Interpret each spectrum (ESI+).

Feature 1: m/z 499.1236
[135.0419, 96]
[145.0294, 115]
[163.0383, 1000] [C9H7O3+]
[164.0426, 98]
[319.0803, 137] [C16H15O7+]
[320.0842, 41]
Assignment: [M+H-H2O]+ of C25H24O12; best candidate, uncertain: Isochlorogenic acid A, O=C(C=Cc1ccc(O)c(O)c1)OC1CC(O)(C(=O)O)CC(OC(=O)C=Cc2ccc(O)c(O)c2)C1O. Likely class: Organooxygen compounds. Retention 242 s.
Candidates, with the chance of each: 64% Isochlorogenic acid A, O=C(C=Cc1ccc(O)c(O)c1)OC1CC(O)(C(=O)O)CC(OC(=O)C=Cc2ccc(O)c(O)c2)C1O as [M+H-H2O]+; 6% 3,4-di-O-caffeoylquinic acid, O=C(C=Cc1ccc(O)c(O)c1)OC1CC(O)(C(=O)O)CC(O)C1OC(=O)C=Cc1ccc(O)c(O)c1 as [M+H-H2O]+; 6% Cynarin, O=C(C=Cc1ccc(O)c(O)c1)OC1CC(OC(=O)C=Cc2ccc(O)c(O)c2)(C(=O)O)CC(O)C1O as [M+H-H2O]+; 5% 3,4-Dicaffeoyl-1,5-quinolactone, O=C(C=Cc1ccc(O)c(O)c1)OC1CC2(O)CC(OC2=O)C1OC(=O)C=Cc1ccc(O)c(O)c1 as [M+H]+; 19% other

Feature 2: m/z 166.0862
[84.9623, 71]
[91.0542, 100] [C7H7+ (loss of C2H5NO2)]
[103.0551, 716] [C8H7+ (loss of CH5NO2)]
[105.0451, 145]
[107.0493, 54] [C7H7O+ (loss of C2H5NO)]
[120.0808, 1000] [C8H10N+ (loss of CH2O2)]
[121.0848, 166]
Assignment: [M+H]+ of C9H11NO2; best candidate, uncertain: Phenylalanine, NC(Cc1ccccc1)C(=O)O. This scan alone may not settle the call. Retention 34 s.
Candidates for C9H11NO2 [M+H]+, with the chance of each: 61% Phenylalanine, NC(Cc1ccccc1)C(=O)O; 39% other

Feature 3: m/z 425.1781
[245.0608, 98]
[289.0530, 1000] [C9H14NaO9+]
[290.0563, 104]
[373.1528, 56]
[425.1795, 244] [C19H30NaO9+ (precursor)]
Assignment: C19H30NaO9+; most likely C19H30O9 as [M+Na]+. No structure assigned. This scan alone may not settle the call. Retention 291 s.
Candidates for C19H30O9 [M+Na]+, with the chance of each: 15% C=CC(C)(CCC=C(C)C)OC1OC(COC(=O)CC(=O)O)C(O)C(O)C1O; 15% CC(C)=CCCC(C)=CCOC1OC(COC(=O)CC(=O)O)C(O)C(O)C1O; 70% other

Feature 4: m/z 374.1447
[85.0284, 145] [C4H5O2+]
[91.0544, 1000] [C7H7+]
[97.0285, 128] [C5H5O2+]
[98.9771, 111]
[105.0178, 181] [C3H5O4+]
[109.0283, 235] [C6H5O2+]
[127.0384, 485] [C6H7O3+]
[145.0499, 234] [C6H9O4+]
[159.0296, 276] [C6H7O5+]
[177.0066, 186]
[201.0111, 110]
[219.0198, 230]
[231.0500, 146] [C9H11O7+]
[237.0266, 193]
[309.0601, 174]
[327.0754, 968]
[328.0820, 187]
[369.0848, 229]
Assignment: [M+NH4]+ of C16H20O9; a weak lead is O=C(O)CC(=O)OCC1OC(OCc2ccccc2)C(O)C(O)C1O or something close to it. Retention 216 s.
Candidates for C16H20O9 [M+NH4]+, with the chance of each: 63% O=C(O)CC(=O)OCC1OC(OCc2ccccc2)C(O)C(O)C1O; 37% other

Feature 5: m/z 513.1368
[107.0505, 18]
[187.0383, 13] [C11H7O3+]
[256.0490, 15]
[265.0854, 26] [C17H13O3+]
[283.0940, 11] [C15H16NaO4+]
[293.0776, 11] [C16H14NaO4+]
[323.0581, 13] [C9H16NaO11+]
[341.0703, 32]
[351.0833, 259] [C18H16NaO6+]
[352.0882, 54]
[367.0499, 18]
[385.0576, 64]
[386.0666, 22]
[513.1365, 1000] [C24H26NaO11+ (precursor)]
Assignment: C24H26NaO11+; most likely C24H26O11 as [M+Na]+. No structure assigned. Retention 221 s.

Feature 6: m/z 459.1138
[151.0392, 166] [C8H7O3+]
[177.0190, 239] [C9H5O4+]
[191.0327, 76] [C10H7O4+]
[193.0484, 171] [C10H9O4+]
[195.0291, 594] [C9H7O5+]
[205.0495, 319] [C11H9O4+]
[217.0494, 321] [C12H9O4+]
[219.0298, 329] [C11H7O5+]
[231.0651, 91] [C13H11O4+]
[235.0601, 1000] [C12H11O5+]
[236.0637, 108]
[243.0292, 165] [C13H7O5+]
[253.0698, 168] [C12H13O6+]
[259.0611, 253] [C14H11O5+]
[261.0391, 381] [C13H9O6+]
[283.0598, 89] [C16H11O5+]
[301.0703, 265] [C16H13O6+]
[319.0795, 118] [C16H15O7+]
Assignment: Best ion formula, uncertain: C19H23O13+. Retention 190 s.

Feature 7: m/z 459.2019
[129.0183, 112] [C5H5O4+]
[161.0605, 241] [C10H9O2+]
[187.0391, 119] [C11H7O3+]
[189.0541, 530] [C11H9O3+]
[203.0705, 141] [C12H11O3+]
[213.0539, 245] [C13H9O3+]
[231.0654, 1000] [C13H11O4+]
[232.0684, 172]
[245.0808, 117] [C14H13O4+]
[249.0752, 409] [C13H13O5+]
[283.1703, 272] [C19H23O2+]
[309.1858, 189] [C21H25O2+]
[313.1804, 128] [C20H25O3+]
[317.0663, 159] [C16H13O7+]
[335.0762, 721] [C16H15O8+]
[336.0816, 145]
[337.1792, 283] [C22H25O3+]
[355.1905, 375] [C22H27O4+]
Assignment: Best ion formula, uncertain: C25H31O8+. Retention 330 s.

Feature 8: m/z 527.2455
[261.1789, 57]
[279.1962, 125] [C17H27O3+]
[405.2264, 66]
[423.2360, 91]
[441.2471, 90]
[442.2484, 48]
[457.2122, 170]
[465.2450, 220] [C23H38NaO8+ (loss of CH2O3)]
[466.2503, 80]
[483.2566, 563] [C23H40NaO9+ (loss of CO2)]
[484.2585, 90]
[509.2364, 364] [C24H38NaO10+ (loss of H2O)]
[510.2370, 173]
[525.2257, 53]
[527.2487, 1000] [C24H40NaO11+ (precursor)]
Assignment: C24H40NaO11+; most likely C24H40O11 as [M+Na]+. No structure assigned. Retention 283 s.

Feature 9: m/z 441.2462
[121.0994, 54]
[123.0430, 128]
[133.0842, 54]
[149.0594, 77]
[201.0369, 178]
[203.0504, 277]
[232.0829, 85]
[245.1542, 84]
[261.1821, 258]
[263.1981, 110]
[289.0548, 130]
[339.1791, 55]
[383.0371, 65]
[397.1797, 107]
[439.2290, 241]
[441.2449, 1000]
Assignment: Best ion formula, uncertain: C21H38NaO8+. Retention 257 s.

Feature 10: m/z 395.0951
[105.0335, 113] [C7H5O+]
[197.0128, 48]
[219.0216, 39]
[219.0616, 129] [C10H12NaO4+]
[261.0728, 69] [C12H14NaO5+]
[395.0935, 1000] [C16H20NaO10+ (precursor)]
Assignment: Best ion formula, uncertain: C16H20NaO10+. Retention 198 s.
Candidates for C16H20O10 [M+Na]+, with the chance of each: 29% O=C(OCC(O)COC1OC(C(=O)O)C(O)C(O)C1O)c1ccccc1; 71% other

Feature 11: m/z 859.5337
[105.0695, 59] [C8H9+]
[123.0423, 272] [C5H8NaO2+]
[161.1338, 69]
[241.1554, 300] [C15H22NaO+]
[242.1594, 51]
[283.1671, 944] [C17H24NaO2+]
[284.1725, 177]
[301.1808, 48] [C19H25O3+]
[341.2098, 724]
[342.2131, 161]
[441.2634, 1000]
[442.2679, 349]
Assignment: Best ion formula, uncertain: C50H76NaO10+. Retention 478 s.

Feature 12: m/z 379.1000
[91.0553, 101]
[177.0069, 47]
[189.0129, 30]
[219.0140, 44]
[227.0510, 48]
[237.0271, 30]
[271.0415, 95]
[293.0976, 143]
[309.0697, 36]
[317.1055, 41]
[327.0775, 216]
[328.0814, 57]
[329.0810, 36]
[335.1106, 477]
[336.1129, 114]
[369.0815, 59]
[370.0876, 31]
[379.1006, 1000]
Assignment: Ion formula C16H20NaO9+; adduct and structure open. Another ion of the same compound would help confirm this. Retention 214 s.

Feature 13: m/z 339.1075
[119.0489, 151] [C8H7O+]
[147.0437, 1000] [C9H7O2+]
[148.0476, 109]
Assignment: [M+H]+ of C16H18O8; a weak lead is 4-P-Coumaroylquinic acid, O=C(C=Cc1ccc(O)cc1)OC1C(O)CC(O)(C(=O)O)CC1O or something close to it. Retention 193 s.
Candidates for C16H18O8 [M+H]+, with the chance of each: 30% O=C(C=Cc1ccc(O)cc1)OC1CC(O)(C(=O)O)CC(O)C1O; 12% 4-P-Coumaroylquinic acid, O=C(C=Cc1ccc(O)cc1)OC1C(O)CC(O)(C(=O)O)CC1O; 58% other

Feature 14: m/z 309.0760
[81.0350, 89]
[85.0274, 138] [C4H5O2+]
[97.0296, 80]
[99.0446, 362]
[103.0379, 423]
[109.0277, 107] [C6H5O2+]
[127.0383, 1000] [C6H7O3+]
[145.0480, 119]
[178.0771, 95]
[179.0875, 193]
[189.0664, 82]
[191.0855, 70] [C15H11+]
[207.0802, 507] [C15H11O+]
[208.0810, 107]
[235.0755, 590] [C16H11O2+ (loss of C2H2O3)]
[236.0819, 87]
[263.0696, 198] [C17H11O3+ (loss of CH2O2)]
[264.0718, 78]
Assignment: Best ion formula, uncertain: C18H13O5+. Retention 230 s.
Candidates for C18H12O5 [M+H]+, with the chance of each: 21% Pulvinic acid, O=C(O)C(=C1OC(=O)C(c2ccccc2)=C1O)c1ccccc1; 5% 2-(3,5-dioxo-4-phenyloxolan-2-ylidene)-2-phenylacetic acid, O=C(O)C(=C1OC(=O)C(c2ccccc2)C1=O)c1ccccc1; 3% O=C(O)C(=C1C=C(c2ccccc2)C(=O)O1)c1ccc(O)cc1; 71% other

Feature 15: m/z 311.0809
[92.0498, 165] [C6H6N+ (*c1ccc(N)cc1)]
[108.0445, 345] [C6H6NO+]
[154.0607, 108] [C6H8N3O2+ (*Nc1cc(OC)nc(OC)n1)]
[155.0685, 81]
[156.0113, 397] [C6H6NO2S+ (*S(=O)(=O)c1ccc(N)cc1)]
[156.0767, 1000] [C6H10N3O2+ (*Nc1cc(OC)nc(OC)n1)]
[157.0795, 73]
[173.0584, 74]
[218.0228, 86] [C6H8N3O4S+ (*S(=O)(=O)Nc1cc(OC)nc(OC)n1)]
[230.0796, 45]
[245.1031, 123] [C12H13N4O2+ (loss of H2O2S)]
[311.0808, 205] [C12H15N4O4S+ (precursor)]
Assignment: [M+H]+ of C12H14N4O4S, probably Sulfadimethoxine, COc1cc(NS(=O)(=O)c2ccc(N)cc2)nc(OC)n1. Likely class: Benzene and substituted derivatives. Retention 263 s.
Candidates for C12H14N4O4S [M+H]+, with the chance of each: 79% Sulfadimethoxine, COc1cc(NS(=O)(=O)c2ccc(N)cc2)nc(OC)n1; 9% sulphamoprine, COc1cc(OC)nc(NS(=O)(=O)c2ccc(N)cc2)n1; 5% Sulfadoxine, COc1ncnc(NS(=O)(=O)c2ccc(N)cc2)c1OC; 7% other

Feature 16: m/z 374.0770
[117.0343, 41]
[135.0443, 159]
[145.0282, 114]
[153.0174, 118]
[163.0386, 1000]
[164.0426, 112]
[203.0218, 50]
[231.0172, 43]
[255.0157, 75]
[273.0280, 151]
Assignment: No annotation. Retention 134 s.

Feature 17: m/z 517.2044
[123.0436, 59] [C7H7O2+]
[163.0394, 26] [C9H7O3+]
[185.0430, 42]
[201.0072, 26]
[219.0163, 83]
[227.0510, 31]
[237.0278, 91]
[238.0283, 31]
[255.0309, 31] [C5H12NaO10+]
[271.0433, 72]
[321.1418, 26]
[431.2059, 156]
[432.2048, 53]
[447.1690, 33]
[448.1705, 29]
[473.2131, 379] [C24H34NaO8+ (loss of CO2)]
[474.2183, 155]
[517.2042, 1000] [C25H34NaO10+ (precursor)]
Assignment: C25H34NaO10+; most likely C25H34O10 as [M+Na]+. No structure assigned. Retention 330 s.

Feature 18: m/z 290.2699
[88.0763, 93] [C4H10NO+]
[118.0856, 75] [C5H12NO2+]
[122.0806, 51] [C4H12NO3+]
[242.2480, 1000] [C15H32NO+ (loss of CH4O2)]
[243.2537, 119]
[272.2618, 52]
[290.2688, 486] [C16H36NO3+ (precursor)]
Assignment: C16H36NO3+; most likely C16H35NO3 as [M+H]+. No structure assigned. Likely class: Organonitrogen compounds. Retention 350 s.
Candidates for C16H35NO3 [M+H]+, with the chance of each: 46% N,N-bis(2-hydroxyethyl)dodecan-1-amine oxide, CCCCCCCCCCCC[N+]([O-])(CCO)CCO; 54% other

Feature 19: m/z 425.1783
[245.0622, 113] [C8H14NaO7+]
[289.0529, 1000] [C9H14NaO9+]
[290.0560, 86]
[373.1530, 44]
[425.1787, 228] [C19H30NaO9+ (precursor)]
Assignment: Best ion formula, uncertain: C19H30NaO9+. This scan alone may not settle the call. Retention 289 s.
Candidates for C19H30O9 [M+Na]+, with the chance of each: 13% C=CC(C)(CCC=C(C)C)OC1OC(COC(=O)CC(=O)O)C(O)C(O)C1O; 13% CC(C)=CCCC(C)=CCOC1OC(COC(=O)CC(=O)O)C(O)C(O)C1O; 74% other

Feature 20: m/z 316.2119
[84.0807, 55] [C5H10N+]
[102.0913, 1000] [C5H12NO+]
[115.0385, 101] [C5H7O3+]
[123.1169, 266] [C9H15+]
[124.1184, 44]
[128.1067, 141] [C7H14NO+]
[149.0596, 121] [C9H9O2+]
[316.2117, 224] [C16H30NO5+ (precursor)]
Assignment: C16H30NO5+; most likely C16H29NO5 as [M+H]+. No structure assigned. Likely class: Fatty Acyls. Retention 160 s.
Candidates for C16H29NO5 [M+H]+, with the chance of each: 11% COC(=O)CCC(=O)OCCN1C(C)(C)CC(O)CC1(C)C; 3% CC1(C)CC(OC(=O)CCCC(=O)O)CC(C)(C)N1CCO (in silico); 3% COC(=O)CCC(=O)OC1CC(C)(C)N(CCO)C(C)(C)C1 (in silico); 83% other

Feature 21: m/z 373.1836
[105.0333, 145] [C7H5O+]
[141.0225, 29]
[163.0410, 43]
[179.0680, 101] [C8H12NaO3+]
[197.0801, 21] [C10H13O4+]
[201.0378, 24] [C6H10NaO6+]
[203.0511, 112]
[287.1201, 24]
[371.1646, 22]
[373.1844, 1000] [C16H30NaO8+ (precursor)]
Assignment: C16H30NaO8+; most likely C16H30O8 as [M+Na]+. No structure assigned. This scan alone may not settle the call. Retention 169 s.

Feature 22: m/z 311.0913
[107.0490, 1000] [C7H7O+]
[108.0513, 112]
[120.0563, 71]
[131.0487, 199] [C9H7O+]
[143.0513, 105]
[159.0420, 420]
[171.0461, 205]
[187.0396, 396] [C11H7O3+]
[190.0791, 78]
[191.0831, 193]
[218.0718, 110] [C16H10O+•]
[219.0795, 376] [C16H11O+ (loss of C2H4O4)]
[220.0845, 71]
[235.0726, 96]
[237.0896, 158] [C16H13O2+ (loss of C2H2O3)]
[247.0748, 465] [C17H11O2+ (loss of CH2O2 + H2O)]
[248.0802, 103]
[265.0850, 185] [C17H13O3+ (loss of CH2O2)]
Assignment: C18H15O5+; most likely C18H14O5 as [M+H]+. No structure assigned. Retention 213 s.

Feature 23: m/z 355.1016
[163.0397, 149] [C9H7O3+]
[177.0544, 64] [C10H9O3+]
[205.0488, 532] [C11H9O4+]
[206.0555, 258]
[217.0490, 91] [C12H9O4+]
[219.0664, 66]
[235.0597, 1000] [C12H11O5+]
[236.0623, 151]
[245.0803, 152] [C14H13O4+]
[247.0624, 53]
[259.0584, 184] [C14H11O5+ (loss of C2H8O4)]
[265.0721, 83]
[277.0701, 54] [C14H13O6+ (loss of C2H6O3)]
[289.0659, 96]
[301.0706, 101] [C16H13O6+ (loss of 3 H2O)]
[319.0818, 231] [C16H15O7+ (loss of 2 H2O)]
[337.0923, 137] [C16H17O8+ (loss of H2O)]
[355.1066, 93]
Assignment: [M+H]+ of C16H18O9; a weak lead is Biflorin, Cc1cc(=O)c2c(O)c(C3OC(CO)C(O)C(O)C3O)c(O)cc2o1 or something close to it. Retention 125 s.
Candidates for C16H18O9 [M+H]+, with the chance of each: 37% Biflorin, Cc1cc(=O)c2c(O)c(C3OC(CO)C(O)C(O)C3O)c(O)cc2o1; 21% Isobiflorin, Cc1cc(=O)c2c(O)cc(O)c(C3OC(CO)C(O)C(O)C3O)c2o1; 42% other

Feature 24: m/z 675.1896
[351.0850, 67]
[513.1357, 1000] [C24H26NaO11+]
[514.1419, 308]
[515.1407, 71]
[675.1885, 235] [C30H36NaO16+ (precursor)]
Assignment: C30H36NaO16+; most likely C30H36O16 as [M+Na]+. No structure assigned. Retention 201 s.

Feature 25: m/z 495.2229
[129.0200, 171]
[147.0421, 657]
[149.0572, 189]
[161.0603, 196] [C10H9O2+]
[165.0553, 957] [C9H9O3+]
[173.0587, 155] [C11H9O2+]
[177.0895, 191]
[189.0533, 1000]
[201.0905, 190] [C13H13O2+]
[219.1020, 210] [C13H15O3+]
[231.0642, 506] [C13H11O4+]
[249.0750, 158] [C13H13O5+]
[271.1684, 354] [C18H23O2+]
[283.1692, 209] [C19H23O2+]
[313.1791, 433] [C20H25O3+]
[335.0786, 325]
[337.1808, 386] [C22H25O3+]
[355.1875, 345]
Assignment: Best ion formula, uncertain: C25H35O10+. Retention 331 s.

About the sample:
Source given for the study: food metagenome
MS platform: maXis
Method: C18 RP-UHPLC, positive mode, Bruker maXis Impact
Setting: food
Food type: Carrot_greens
Extract: ethanol
Material: carrot top greens, garden
Project: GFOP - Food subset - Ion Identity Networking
